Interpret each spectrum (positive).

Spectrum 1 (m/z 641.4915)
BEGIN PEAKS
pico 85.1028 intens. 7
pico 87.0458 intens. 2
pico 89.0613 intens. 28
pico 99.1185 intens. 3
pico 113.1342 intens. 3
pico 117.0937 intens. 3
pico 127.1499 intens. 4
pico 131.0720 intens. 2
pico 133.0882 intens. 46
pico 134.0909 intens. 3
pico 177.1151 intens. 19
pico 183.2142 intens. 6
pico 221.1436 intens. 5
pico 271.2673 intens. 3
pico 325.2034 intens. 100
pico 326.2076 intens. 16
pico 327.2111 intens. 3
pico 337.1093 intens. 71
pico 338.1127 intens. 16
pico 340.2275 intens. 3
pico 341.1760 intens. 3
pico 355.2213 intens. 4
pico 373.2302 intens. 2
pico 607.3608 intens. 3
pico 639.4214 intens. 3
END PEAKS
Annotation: Best ion formula, uncertain: C33H69O11+. A better scan would help confirm this. tR 7.5 min.

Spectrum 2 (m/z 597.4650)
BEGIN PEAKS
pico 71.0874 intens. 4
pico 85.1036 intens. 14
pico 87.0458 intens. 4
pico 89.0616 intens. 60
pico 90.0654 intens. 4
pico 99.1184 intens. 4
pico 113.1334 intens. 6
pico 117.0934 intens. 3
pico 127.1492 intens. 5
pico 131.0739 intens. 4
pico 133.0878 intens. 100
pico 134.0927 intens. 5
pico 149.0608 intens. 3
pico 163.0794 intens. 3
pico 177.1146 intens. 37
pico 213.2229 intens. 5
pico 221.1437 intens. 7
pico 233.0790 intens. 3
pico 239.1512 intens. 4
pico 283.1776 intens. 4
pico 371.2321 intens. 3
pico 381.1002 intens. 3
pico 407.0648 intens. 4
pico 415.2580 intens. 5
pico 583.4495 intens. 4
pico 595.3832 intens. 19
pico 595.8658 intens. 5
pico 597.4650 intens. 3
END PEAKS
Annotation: C31H65O10+; most likely C31H64O10 as [M+H]+. No structure assigned. A better scan would help confirm this. tR 7.3 min.
Possible structures for C31H64O10 [M+H]+ (probability): CCCCCCCCCCCCCOCCOCCOCCOCCOCCOCCOCCOCCOCCO 19%; CC(C)CCCCCCCCCCOCCOCCOCCOCCOCCOCCOCCOCCOCCO 3%; something else 78%

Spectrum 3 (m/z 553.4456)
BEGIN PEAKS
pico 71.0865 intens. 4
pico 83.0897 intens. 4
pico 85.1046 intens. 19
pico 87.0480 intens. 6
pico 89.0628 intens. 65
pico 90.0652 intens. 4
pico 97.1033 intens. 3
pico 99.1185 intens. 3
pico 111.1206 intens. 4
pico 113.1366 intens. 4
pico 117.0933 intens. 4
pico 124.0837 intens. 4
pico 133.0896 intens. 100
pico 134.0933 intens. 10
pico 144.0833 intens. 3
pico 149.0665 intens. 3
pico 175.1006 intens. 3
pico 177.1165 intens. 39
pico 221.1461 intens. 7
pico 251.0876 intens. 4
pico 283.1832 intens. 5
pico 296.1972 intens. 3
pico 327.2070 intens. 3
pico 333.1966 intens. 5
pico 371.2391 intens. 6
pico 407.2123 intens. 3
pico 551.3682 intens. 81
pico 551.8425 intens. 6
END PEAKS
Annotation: Best ion formula, uncertain: C28H61N2O8+. This ion alone may not settle the call. tR 7.3 min.

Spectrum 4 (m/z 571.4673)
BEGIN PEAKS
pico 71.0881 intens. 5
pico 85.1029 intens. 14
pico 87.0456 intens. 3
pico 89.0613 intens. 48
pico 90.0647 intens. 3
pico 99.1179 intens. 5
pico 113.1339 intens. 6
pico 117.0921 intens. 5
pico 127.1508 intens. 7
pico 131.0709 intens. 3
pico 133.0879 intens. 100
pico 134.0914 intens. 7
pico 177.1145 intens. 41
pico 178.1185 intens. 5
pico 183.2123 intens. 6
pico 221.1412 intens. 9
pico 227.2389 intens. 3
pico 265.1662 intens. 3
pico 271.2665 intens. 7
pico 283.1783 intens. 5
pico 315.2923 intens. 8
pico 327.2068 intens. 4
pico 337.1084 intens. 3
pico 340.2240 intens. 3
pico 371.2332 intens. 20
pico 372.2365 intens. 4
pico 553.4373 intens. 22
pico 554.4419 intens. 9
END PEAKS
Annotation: Fragments with one fitting formula: 113.1339 C8H17+, 89.0613 C4H9O2+, 85.1029 C6H13+. Commonly read as 89.0613 (polyethylene glycol unit), though other structures fit. tR 7.4 min.

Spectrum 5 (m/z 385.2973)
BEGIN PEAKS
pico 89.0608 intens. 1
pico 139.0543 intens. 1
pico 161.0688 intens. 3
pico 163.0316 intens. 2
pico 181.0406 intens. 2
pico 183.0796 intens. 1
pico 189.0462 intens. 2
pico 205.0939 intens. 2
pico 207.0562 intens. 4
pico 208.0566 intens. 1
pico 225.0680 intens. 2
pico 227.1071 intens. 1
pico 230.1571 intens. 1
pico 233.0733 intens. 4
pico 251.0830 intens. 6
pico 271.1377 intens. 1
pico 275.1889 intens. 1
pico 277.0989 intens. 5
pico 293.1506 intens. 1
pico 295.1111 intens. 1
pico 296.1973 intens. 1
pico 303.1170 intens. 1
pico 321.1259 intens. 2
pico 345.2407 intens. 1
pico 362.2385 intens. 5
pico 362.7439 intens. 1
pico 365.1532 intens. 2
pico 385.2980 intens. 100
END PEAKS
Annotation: Fragments with one fitting formula: 89.0608 C4H9O2+. Commonly read as 89.0608 (polyethylene glycol unit), though other structures fit. tR 7.4 min.

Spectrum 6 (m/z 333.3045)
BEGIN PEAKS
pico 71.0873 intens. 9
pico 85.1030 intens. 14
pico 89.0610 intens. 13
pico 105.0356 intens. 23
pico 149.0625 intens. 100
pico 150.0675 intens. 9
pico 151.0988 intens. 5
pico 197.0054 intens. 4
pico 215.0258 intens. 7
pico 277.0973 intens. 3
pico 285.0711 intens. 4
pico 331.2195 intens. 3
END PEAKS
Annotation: The ion is C19H41O4+. A better scan would help confirm this. Some main peaks are unassigned, so the spectrum may be mixed. tR 7.4 min.

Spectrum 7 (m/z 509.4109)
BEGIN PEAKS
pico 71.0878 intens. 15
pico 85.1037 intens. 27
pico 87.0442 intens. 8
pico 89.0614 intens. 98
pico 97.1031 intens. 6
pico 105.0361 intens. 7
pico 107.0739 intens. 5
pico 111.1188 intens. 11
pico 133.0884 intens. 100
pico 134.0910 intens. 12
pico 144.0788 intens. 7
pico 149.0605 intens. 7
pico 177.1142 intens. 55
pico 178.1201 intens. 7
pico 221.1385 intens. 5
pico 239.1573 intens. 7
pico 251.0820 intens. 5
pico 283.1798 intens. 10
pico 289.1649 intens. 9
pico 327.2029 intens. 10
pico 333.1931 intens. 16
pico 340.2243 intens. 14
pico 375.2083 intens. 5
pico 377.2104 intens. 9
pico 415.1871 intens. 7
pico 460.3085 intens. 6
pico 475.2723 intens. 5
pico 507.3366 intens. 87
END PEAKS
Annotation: Best ion formula, uncertain: C27H57O8+. Some main peaks are unassigned, so the spectrum may be mixed. tR 7.3 min.

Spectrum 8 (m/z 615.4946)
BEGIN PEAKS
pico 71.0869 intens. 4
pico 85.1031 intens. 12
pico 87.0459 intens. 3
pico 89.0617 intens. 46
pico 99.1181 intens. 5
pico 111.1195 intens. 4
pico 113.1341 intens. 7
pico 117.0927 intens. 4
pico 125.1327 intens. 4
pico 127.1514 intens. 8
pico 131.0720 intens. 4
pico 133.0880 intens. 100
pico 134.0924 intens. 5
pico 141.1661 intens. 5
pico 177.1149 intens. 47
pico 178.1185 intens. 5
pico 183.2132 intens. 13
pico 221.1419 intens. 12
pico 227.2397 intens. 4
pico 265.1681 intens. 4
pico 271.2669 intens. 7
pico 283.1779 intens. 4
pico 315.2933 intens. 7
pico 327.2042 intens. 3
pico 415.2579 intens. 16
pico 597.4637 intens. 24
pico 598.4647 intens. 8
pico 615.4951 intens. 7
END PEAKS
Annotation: Fragments with one fitting formula: 113.1341 C8H17+, 89.0617 C4H9O2+, 85.1031 C6H13+. Commonly read as 89.0617 (polyethylene glycol unit), though other structures fit. Tentative formulas, best first: C34H67N2O7+ (93% of fragment height). tR 7.4 min.

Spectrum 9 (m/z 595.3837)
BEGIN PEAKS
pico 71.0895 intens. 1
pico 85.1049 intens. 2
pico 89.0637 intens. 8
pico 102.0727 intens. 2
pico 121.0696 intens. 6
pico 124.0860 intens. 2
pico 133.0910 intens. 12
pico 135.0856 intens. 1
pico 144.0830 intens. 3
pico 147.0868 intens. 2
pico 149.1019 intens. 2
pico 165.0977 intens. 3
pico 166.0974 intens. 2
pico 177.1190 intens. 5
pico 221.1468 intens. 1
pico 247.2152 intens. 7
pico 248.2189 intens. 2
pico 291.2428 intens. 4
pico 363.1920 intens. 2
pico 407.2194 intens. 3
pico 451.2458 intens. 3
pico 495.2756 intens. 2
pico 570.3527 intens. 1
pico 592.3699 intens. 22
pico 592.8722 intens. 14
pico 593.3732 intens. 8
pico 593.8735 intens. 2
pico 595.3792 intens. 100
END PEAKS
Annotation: Best ion formula, uncertain: C31H56NaO9+. A better scan would help confirm this. tR 7.0 min.

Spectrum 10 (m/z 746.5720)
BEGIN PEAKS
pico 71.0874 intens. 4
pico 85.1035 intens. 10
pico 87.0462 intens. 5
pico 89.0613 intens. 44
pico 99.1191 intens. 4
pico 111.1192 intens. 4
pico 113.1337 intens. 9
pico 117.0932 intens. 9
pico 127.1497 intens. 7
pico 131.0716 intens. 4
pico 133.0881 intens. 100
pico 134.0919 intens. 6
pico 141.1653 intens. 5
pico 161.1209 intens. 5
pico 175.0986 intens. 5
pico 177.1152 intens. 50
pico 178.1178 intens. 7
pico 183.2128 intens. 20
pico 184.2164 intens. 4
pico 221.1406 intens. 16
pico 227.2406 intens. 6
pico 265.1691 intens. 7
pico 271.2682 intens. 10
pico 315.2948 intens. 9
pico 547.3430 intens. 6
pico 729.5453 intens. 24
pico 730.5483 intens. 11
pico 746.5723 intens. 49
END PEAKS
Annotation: Precursor loses NH3 to 729.5453. Best ion formula, uncertain: C37H80NO13+. A better scan would help confirm this. tR 7.4 min.

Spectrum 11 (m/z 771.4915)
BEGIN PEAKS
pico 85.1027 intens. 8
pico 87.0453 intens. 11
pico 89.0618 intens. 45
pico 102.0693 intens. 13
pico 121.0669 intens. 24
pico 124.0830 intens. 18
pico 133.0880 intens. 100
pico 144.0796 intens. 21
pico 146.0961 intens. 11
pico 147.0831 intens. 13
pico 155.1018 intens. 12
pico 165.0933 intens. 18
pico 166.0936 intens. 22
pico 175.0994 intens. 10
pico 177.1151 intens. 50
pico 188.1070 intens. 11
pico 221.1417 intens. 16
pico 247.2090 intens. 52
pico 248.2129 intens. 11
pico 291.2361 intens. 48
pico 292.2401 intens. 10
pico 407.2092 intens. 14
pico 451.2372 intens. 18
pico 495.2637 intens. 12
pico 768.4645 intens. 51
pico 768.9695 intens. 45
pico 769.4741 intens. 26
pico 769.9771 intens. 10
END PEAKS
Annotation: Fragments with one fitting formula: 89.0618 C4H9O2+, 87.0453 C4H7O2+, 85.1027 C6H13+. Commonly read as 89.0618 (polyethylene glycol unit), though other structures fit. tR 6.9 min.

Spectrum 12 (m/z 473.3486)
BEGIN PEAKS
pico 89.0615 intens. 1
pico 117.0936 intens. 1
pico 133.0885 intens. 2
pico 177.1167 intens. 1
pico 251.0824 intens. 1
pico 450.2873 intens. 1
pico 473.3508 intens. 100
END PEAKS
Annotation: Best ion formula, uncertain: C24H50NaO7+. A better scan would help confirm this. tR 7.4 min.

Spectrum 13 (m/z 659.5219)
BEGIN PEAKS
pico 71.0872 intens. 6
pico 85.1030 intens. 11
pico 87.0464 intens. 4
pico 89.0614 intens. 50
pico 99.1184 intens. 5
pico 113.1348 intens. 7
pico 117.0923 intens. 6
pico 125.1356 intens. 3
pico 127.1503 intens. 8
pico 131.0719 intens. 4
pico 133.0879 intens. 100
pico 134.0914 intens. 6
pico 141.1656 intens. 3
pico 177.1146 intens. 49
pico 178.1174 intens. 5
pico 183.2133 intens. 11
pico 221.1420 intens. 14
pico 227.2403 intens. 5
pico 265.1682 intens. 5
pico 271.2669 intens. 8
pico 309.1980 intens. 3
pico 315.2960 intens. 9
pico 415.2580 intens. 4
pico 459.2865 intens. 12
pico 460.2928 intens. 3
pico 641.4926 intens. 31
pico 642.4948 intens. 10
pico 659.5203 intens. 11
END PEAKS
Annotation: Best ion formula, uncertain: C39H72NaO6+. tR 7.4 min.

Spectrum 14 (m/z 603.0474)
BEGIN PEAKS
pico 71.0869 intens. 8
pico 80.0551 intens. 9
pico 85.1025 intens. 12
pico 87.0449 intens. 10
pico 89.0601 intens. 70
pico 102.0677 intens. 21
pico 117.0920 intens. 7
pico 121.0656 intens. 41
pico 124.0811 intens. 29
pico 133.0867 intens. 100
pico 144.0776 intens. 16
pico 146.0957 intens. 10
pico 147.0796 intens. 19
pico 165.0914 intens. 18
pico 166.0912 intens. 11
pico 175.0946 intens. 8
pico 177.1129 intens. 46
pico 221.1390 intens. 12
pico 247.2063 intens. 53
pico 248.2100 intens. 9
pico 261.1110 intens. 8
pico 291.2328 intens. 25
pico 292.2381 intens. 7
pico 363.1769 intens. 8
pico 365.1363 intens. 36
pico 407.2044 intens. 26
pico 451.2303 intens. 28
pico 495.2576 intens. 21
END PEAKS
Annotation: Fragments with one fitting formula: 89.0601 C4H9O2+, 87.0449 C4H7O2+, 85.1025 C6H13+, 71.0869 C5H11+. Commonly read as 89.0601 (polyethylene glycol unit), though other structures fit. tR 6.9 min.

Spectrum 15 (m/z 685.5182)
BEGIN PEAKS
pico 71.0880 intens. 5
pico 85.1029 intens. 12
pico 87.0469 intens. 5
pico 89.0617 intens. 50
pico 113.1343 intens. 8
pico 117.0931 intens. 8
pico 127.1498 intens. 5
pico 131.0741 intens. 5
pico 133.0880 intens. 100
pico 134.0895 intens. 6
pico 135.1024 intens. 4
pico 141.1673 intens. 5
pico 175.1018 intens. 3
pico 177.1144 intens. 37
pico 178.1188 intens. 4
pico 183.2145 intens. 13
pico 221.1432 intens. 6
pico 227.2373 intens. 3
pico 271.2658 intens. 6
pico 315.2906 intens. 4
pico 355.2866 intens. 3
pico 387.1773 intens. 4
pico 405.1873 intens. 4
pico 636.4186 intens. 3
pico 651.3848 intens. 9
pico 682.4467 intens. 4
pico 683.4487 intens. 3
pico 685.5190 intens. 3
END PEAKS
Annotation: Best ion formula, uncertain: C35H73O12+. A better scan would help confirm this. tR 7.5 min.
Possible structures for C35H72O12 [M+H]+ (probability): CCCCCCCCCCCCCOCCOCCOCCOCCOCCOCCOCCOCCOCCOCCOCCO 23%; something else 77%

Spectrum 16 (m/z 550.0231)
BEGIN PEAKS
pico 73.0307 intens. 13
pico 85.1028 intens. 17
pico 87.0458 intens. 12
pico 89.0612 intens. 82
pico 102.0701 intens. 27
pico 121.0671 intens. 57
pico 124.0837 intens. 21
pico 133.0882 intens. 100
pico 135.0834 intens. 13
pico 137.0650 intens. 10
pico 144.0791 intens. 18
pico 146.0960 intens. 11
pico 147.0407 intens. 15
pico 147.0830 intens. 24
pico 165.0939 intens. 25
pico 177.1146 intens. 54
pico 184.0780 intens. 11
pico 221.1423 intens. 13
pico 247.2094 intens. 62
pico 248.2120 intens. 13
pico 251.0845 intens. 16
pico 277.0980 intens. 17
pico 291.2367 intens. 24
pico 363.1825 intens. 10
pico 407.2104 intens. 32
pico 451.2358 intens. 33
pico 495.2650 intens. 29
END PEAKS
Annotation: Fragments with one fitting formula: 89.0612 C4H9O2+, 87.0458 C4H7O2+, 85.1028 C6H13+. Commonly read as 89.0612 (polyethylene glycol unit), though other structures fit. tR 6.9 min.

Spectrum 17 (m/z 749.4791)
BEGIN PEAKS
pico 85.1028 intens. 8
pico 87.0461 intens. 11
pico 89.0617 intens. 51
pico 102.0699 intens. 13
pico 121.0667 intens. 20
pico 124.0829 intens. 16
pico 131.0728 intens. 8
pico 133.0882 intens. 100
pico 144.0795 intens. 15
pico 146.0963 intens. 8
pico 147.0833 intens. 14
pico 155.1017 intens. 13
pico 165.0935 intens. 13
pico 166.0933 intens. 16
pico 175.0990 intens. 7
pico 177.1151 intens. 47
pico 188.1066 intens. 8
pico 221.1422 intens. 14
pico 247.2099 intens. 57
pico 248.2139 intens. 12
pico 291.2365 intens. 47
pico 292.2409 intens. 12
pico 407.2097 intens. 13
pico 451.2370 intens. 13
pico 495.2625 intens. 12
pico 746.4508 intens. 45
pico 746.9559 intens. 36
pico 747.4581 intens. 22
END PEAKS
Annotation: Fragments with one fitting formula: 89.0617 C4H9O2+, 87.0461 C4H7O2+, 85.1028 C6H13+. Commonly read as 89.0617 (polyethylene glycol unit), though other structures fit. tR 6.9 min.

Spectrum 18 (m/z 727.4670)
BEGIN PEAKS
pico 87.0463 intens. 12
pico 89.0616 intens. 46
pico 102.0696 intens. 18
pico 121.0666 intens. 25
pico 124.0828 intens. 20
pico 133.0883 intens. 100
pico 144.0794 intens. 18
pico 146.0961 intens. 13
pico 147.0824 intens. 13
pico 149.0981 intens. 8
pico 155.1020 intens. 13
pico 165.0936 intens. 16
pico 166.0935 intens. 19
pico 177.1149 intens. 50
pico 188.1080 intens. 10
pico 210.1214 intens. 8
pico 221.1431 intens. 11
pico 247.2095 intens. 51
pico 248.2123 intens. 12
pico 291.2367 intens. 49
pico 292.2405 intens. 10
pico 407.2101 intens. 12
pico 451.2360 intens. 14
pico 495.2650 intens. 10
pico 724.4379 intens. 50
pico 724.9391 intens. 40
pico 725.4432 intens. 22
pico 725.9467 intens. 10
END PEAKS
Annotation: Best ion formula, uncertain: C37H68NaO12+. This ion alone may not settle the call. tR 6.9 min.

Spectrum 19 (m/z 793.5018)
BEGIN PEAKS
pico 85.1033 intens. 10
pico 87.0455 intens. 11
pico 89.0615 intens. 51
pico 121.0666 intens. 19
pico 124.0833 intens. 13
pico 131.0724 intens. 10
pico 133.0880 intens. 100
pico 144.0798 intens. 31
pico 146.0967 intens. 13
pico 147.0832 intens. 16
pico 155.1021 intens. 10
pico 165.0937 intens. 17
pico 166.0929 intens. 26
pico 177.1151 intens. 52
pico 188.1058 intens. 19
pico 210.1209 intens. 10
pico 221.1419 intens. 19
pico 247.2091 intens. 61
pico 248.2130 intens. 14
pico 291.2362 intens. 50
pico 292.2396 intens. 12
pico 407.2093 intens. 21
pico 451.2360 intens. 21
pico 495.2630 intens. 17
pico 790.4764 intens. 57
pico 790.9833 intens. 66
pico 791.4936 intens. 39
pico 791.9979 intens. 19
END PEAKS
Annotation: Fragments with one fitting formula: 89.0615 C4H9O2+, 87.0455 C4H7O2+. Commonly read as 89.0615 (polyethylene glycol unit), though other structures fit. tR 6.9 min.

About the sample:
Species: Homo sapiens
Instrument: maXis
Preparation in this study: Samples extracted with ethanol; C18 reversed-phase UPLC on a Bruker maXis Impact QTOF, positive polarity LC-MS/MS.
Run details: material: oral cavity swab; clinical group: healthy late preterm infant; method: C18 RP-UPLC maXis Impact positive mode
MassIVE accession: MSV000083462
